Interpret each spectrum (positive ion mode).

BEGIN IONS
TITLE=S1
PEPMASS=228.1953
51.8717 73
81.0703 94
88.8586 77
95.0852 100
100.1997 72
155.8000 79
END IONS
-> The ion is C13H26NO2+. Some main peaks are unassigned, so the spectrum may be mixed. tR 12.2 min. Collision energy 50.

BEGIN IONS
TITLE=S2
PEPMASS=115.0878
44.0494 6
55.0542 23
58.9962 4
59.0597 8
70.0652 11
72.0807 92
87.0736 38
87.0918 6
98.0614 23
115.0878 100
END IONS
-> Mass differences fit NH3 to 98.0614. Low-mass fragments fit 87.0918 C4H11N2+, 72.0807 C4H10N+, 70.0652 C4H8N+, 55.0542 C4H7+, 44.0494 C2H6N+. tR 12.1 min. Collision energy 50.

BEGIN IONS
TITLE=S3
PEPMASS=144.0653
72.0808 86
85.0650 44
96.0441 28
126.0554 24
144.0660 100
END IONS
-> Likely formula C6H9NO3 ([M+H]+, ion C6H10NO3+). (p = 0.86) The spectrum may be mixed. tR 12.2 min. Collision energy 50.
Chance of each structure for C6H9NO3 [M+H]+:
- Trimethadione, CN1C(=O)OC(C)(C)C1=O: 38%
- none of these: 62%
Peak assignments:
- 144.0660 C6H10NO3+ (precursor)
- 126.0554 C6H8NO2+ loss of H2O
- 96.0441 C5H6NO+ loss of CH4O2
- 85.0650 C5H9O+ loss of CHNO2
- 72.0808 C4H10N+ loss of C2O3

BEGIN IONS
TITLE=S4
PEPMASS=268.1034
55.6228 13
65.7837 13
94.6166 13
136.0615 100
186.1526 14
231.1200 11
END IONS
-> The ion is C10H14N5O4+. (p = 0.99). tR 12.2 min. Collision energy 50.
Chance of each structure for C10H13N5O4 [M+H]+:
- 2-(hydroxymethyl)-5-(2-imino-1H-purin-9-yl)oxolane-3,4-diol, N=c1nc2c(c[nH]1)ncn2C1OC(CO)C(O)C1O: 16%
- 2-(6-aminopurin-9-yl)oxane-3,4,5-triol, Nc1ncnc2c1ncn2C1OCC(O)C(O)C1O: 6%
- Nc1nncc2c1ncn2C1OC(CO)C(O)C1O: 5%
- Adenosine, Nc1ncnc2c1ncn2C1OC(CO)C(O)C1O: 5%
- none of these: 68%
Peak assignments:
- 136.0615 C5H6N5+

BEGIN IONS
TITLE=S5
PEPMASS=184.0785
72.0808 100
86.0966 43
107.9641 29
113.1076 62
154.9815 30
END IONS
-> Likely formula C9H13NOS ([M+H]+, ion C9H14NOS+). (p = 0.83) The spectrum may be mixed. tR 12.2 min. Collision energy 50.
Peak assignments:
- 86.0966 C5H12N+ loss of C4H2OS
- 72.0808 C4H10N+

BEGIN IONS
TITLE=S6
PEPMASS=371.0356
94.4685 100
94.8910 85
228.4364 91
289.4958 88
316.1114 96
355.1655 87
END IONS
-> Best ion formula, uncertain: C10H13N4NaO8P+. A better scan would help confirm this. Some main peaks are unassigned, so the spectrum may be mixed. tR 12.2 min. Collision energy 50.

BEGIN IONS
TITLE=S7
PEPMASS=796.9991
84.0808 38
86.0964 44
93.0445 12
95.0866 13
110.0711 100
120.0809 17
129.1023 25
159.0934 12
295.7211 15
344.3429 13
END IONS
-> Low-mass fragments fit 129.1023 C6H13N2O+, 120.0809 C8H10N+, 110.0711 C5H8N3+, 93.0445 C5H5N2+, 86.0964 C5H12N+, 84.0808 C5H10N+. Often a marker: 120.0809 (phenylalanine immonium), 110.0711 (histidine immonium), 86.0964 (leucine or isoleucine immonium); isomers are possible. The spectrum may be mixed. tR 12.2 min. Collision energy 50.

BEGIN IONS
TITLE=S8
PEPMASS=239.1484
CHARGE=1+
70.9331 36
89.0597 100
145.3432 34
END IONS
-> The ion is C10H23O6+. A better scan would help confirm this. (p = 0.96). tR 12.2 min. Collision energy 50.
Chance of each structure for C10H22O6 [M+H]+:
- pentaethylene glycol, OCCOCCOCCOCCOCCO: 43%
- none of these: 57%
Peak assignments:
- 89.0597 C4H9O2+

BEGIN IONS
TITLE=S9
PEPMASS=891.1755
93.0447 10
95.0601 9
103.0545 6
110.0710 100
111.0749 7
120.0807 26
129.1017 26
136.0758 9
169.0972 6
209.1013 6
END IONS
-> Low-mass fragments fit 169.0972 C8H13N2O2+, 136.0758 C8H10NO+, 129.1017 C6H13N2O+, 120.0807 C8H10N+, 110.0710 C5H8N3+, 103.0545 C8H7+, 95.0601 C5H7N2+, 93.0447 C5H5N2+. Often a marker: 120.0807 (phenylalanine immonium), 110.0710 (histidine immonium); isomers are possible. The spectrum may be mixed. tR 12.2 min. Collision energy 50.

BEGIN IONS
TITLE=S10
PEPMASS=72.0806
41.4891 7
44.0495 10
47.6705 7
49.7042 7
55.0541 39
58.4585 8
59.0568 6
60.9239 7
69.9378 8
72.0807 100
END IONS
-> Likely formula C4H9N ([M+H]+, ion C4H10N+). tR 12.2 min. Collision energy 50.

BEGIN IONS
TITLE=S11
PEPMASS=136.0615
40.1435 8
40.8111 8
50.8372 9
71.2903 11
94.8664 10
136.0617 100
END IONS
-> The ion is C5H6N5+. A better scan would help confirm this. tR 12.3 min. Collision energy 50.

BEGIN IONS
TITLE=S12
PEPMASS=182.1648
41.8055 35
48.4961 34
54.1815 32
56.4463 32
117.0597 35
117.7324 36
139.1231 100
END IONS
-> The ion is C10H20N3+. A better scan would help confirm this. Some main peaks are unassigned, so the spectrum may be mixed. tR 12.1 min. Collision energy 50.

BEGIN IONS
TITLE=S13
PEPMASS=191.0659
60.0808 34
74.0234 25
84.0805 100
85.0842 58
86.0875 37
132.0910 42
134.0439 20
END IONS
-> Likely formula C6H10N2O5 ([M+H]+, ion C6H11N2O5+). (p = 0.85) The spectrum may be mixed. tR 12.2 min. Collision energy 50.
Chance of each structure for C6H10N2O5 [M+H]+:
- Glycyl-dl-aspartic acid, NCC(=O)NC(CC(=O)O)C(=O)O: 46%
- none of these: 54%
Peak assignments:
- 134.0439 C4H8NO4+ loss of C2H3NO
- 84.0805 C5H10N+
- 74.0234 C2H4NO2+
- 60.0808 C3H10N+

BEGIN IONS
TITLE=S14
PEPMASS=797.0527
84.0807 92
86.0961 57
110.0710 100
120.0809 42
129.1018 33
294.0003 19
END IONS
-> Low-mass fragments fit 129.1018 C6H13N2O+, 120.0809 C8H10N+, 110.0710 C5H8N3+, 86.0961 C5H12N+, 84.0807 C5H10N+. Often a marker: 120.0809 (phenylalanine immonium), 110.0710 (histidine immonium), 86.0961 (leucine or isoleucine immonium); isomers are possible. The spectrum may be mixed. tR 12.2 min. Collision energy 50.

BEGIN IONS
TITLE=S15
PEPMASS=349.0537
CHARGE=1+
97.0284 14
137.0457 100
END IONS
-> Tentatively Inosine-5'-monophosphate, O=c1nc[nH]c2c1ncn2C1OC(COP(=O)(O)O)C(O)C1O (C10H13N4O8P, [M+H]+). (p = 0.59). tR 12.2 min. Collision energy 50.
Chance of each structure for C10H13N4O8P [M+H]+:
- Inosine-5'-monophosphate, O=c1nc[nH]c2c1ncn2C1OC(COP(=O)(O)O)C(O)C1O: 59%
- Inosine 2'-phosphate, O=c1nc[nH]c2c1ncn2C1OC(CO)C(O)C1OP(=O)(O)O: 7%
- O=P(O)(O)OCC1OC(n2cnc3nc(O)ncc32)C(O)C1O: 6%
- inosine 3'-monophosphate, O=P(O)(O)OC1C(CO)OC(n2cnc3c(O)ncnc32)C1O: 6%
- none of these: 22%
Peak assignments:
- 137.0457 C5H5N4O+
- 97.0284 C5H5O2+

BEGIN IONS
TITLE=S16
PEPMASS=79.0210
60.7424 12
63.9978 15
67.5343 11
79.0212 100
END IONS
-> The ion is C2H7OS+. A better scan would help confirm this. tR 12.2 min. Collision energy 50.

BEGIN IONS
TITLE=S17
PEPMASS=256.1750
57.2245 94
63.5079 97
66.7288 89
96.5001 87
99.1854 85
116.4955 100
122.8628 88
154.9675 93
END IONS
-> Best ion formula, uncertain: C10H26NO6+. This ion alone may not settle the call. Some main peaks are unassigned, so the spectrum may be mixed. tR 12.2 min. Collision energy 50.

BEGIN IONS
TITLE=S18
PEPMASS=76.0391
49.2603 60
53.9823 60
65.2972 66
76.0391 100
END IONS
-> Best ion formula, uncertain: C2H6NO2+. A better scan would help confirm this. Some main peaks are unassigned, so the spectrum may be mixed. tR 12.3 min. Collision energy 50.

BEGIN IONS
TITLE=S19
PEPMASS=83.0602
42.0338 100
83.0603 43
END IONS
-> The ion is C4H7N2+. A better scan would help confirm this. (p = 0.98). tR 12.1 min. Collision energy 50.
Peak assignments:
- 83.0603 C4H7N2+ (precursor)
- 42.0338 C2H4N+ loss of C2H3N

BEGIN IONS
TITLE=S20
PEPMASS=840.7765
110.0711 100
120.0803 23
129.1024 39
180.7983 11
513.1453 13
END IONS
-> Low-mass fragments fit 129.1024 C6H13N2O+, 120.0803 C8H10N+, 110.0711 C5H8N3+. Often a marker: 120.0803 (phenylalanine immonium), 110.0711 (histidine immonium); isomers are possible. tR 12.2 min. Collision energy 50.

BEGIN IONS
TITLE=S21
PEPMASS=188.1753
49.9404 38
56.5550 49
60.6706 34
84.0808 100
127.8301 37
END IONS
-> Likely formula C9H21N3O ([M+H]+, ion C9H22N3O+). Some main peaks are unassigned, so the spectrum may be mixed. tR 12.3 min. Collision energy 50.

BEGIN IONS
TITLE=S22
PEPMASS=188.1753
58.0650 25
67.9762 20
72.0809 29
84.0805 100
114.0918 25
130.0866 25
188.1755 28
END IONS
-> Likely formula C9H21N3O ([M+H]+, ion C9H22N3O+). (p = 0.80). tR 12.2 min. Collision energy 50.
Chance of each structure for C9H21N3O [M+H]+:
- N1-Acetylspermidine, CC(=O)NCCCNCCCCN: 19%
- N8-Acetylspermidine, CC(=O)NCCCCNCCCN: 7%
- none of these: 74%
Peak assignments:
- 188.1755 C9H22N3O+ (precursor)
- 114.0918 C6H12NO+ loss of C3H10N2
- 84.0805 C5H10N+
- 72.0809 C4H10N+
- 58.0650 C3H8N+

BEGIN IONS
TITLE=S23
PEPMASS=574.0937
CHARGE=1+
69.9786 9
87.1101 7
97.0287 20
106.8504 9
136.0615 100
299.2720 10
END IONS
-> Best ion formula, uncertain: C16H26N5O14P2+. (p = 0.73). tR 12.2 min. Collision energy 50.
Chance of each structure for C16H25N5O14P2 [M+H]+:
- CC1OC(OP(=O)(O)OP(=O)(O)OCC2OC(n3cnc4c(N)ncnc43)C(O)C2O)C(O)C(O)C1O: 27%
- Nc1ncnc2c1ncn2C1OC(COP(=O)(O)OP(=O)(O)C2OC(CO)C(O)C(O)C2O)C(O)C1O: 7%
- CC(OP(=O)(OCC1OC(n2cnc3c(N)ncnc32)C(O)C1O)OP(=O)(O)O)C(O)C(O)C(O)C=O: 4%
- none of these: 62%
Peak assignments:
- 136.0615 C5H6N5+
- 97.0287 C5H5O2+

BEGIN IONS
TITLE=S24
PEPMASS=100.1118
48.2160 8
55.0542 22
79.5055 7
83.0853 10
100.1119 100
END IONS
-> The ion is C6H14N+. (p = 1.00). tR 12.2 min. Collision energy 50.
Peak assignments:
- 100.1119 C6H14N+ (precursor)
- 83.0853 C6H11+ loss of NH3
- 55.0542 C4H7+ loss of C2H7N

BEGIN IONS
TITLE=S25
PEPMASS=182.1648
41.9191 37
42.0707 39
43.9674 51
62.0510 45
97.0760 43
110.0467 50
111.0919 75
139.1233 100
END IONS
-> Best ion formula, uncertain: C10H20N3+. Some main peaks are unassigned, so the spectrum may be mixed. tR 12.2 min. Collision energy 50.

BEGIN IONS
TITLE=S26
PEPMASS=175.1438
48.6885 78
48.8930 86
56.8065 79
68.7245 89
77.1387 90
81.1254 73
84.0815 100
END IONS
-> The ion is C8H19N2O2+. A better scan would help confirm this. Some main peaks are unassigned, so the spectrum may be mixed. tR 12.2 min. Collision energy 50.

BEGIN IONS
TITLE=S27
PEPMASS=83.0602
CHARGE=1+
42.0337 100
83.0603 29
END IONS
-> The ion is C4H7N2+. A better scan would help confirm this. (p = 0.98). tR 12.2 min. Collision energy 50.
Peak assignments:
- 83.0603 C4H7N2+ (precursor)
- 42.0337 C2H4N+ loss of C2H3N

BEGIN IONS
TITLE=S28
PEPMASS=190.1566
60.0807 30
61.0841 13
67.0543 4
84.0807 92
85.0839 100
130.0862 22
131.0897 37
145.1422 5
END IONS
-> Low-mass fragments fit 130.0862 C6H12NO2+, 84.0807 C5H10N+, 60.0807 C3H10N+. Often a marker: 84.0807 (lysine or pipecolate immonium); isomers are possible. The spectrum may be mixed. tR 12.2 min. Collision energy 50.

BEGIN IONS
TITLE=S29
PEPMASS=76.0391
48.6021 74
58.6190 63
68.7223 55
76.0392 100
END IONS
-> Best ion formula, uncertain: C2H6NO2+. A better scan would help confirm this. Some main peaks are unassigned, so the spectrum may be mixed. tR 12.2 min. Collision energy 50.

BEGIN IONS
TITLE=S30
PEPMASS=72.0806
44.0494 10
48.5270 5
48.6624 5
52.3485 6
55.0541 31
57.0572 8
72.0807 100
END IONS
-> Likely formula C4H9N ([M+H]+, ion C4H10N+). (p = 0.91). tR 12.2 min. Collision energy 50.
Chance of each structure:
- Pyrrolidine, C1CCNC1 as [M+H]+: 21%
- 1-amino-2-methylpropan-2-ol, CC(C)(O)CN as [M+H-H2O]+: 5%
- none of these: 74%
Peak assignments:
- 72.0807 C4H10N+ (precursor)
- 55.0541 C4H7+ loss of NH3
- 44.0494 C2H6N+ loss of C2H4

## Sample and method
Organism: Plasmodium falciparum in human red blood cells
Instrument: Thermo Orbitrap Exploris 240
Run details: time: 8 h; treatment: vehicle (DMSO); health: infected; strain: PfD7-GFP; material: red blood cells; chromatography: HILIC; Atlantis Premier BEH Z-HILIC (100 x 2.1mm, 1.7um)
Data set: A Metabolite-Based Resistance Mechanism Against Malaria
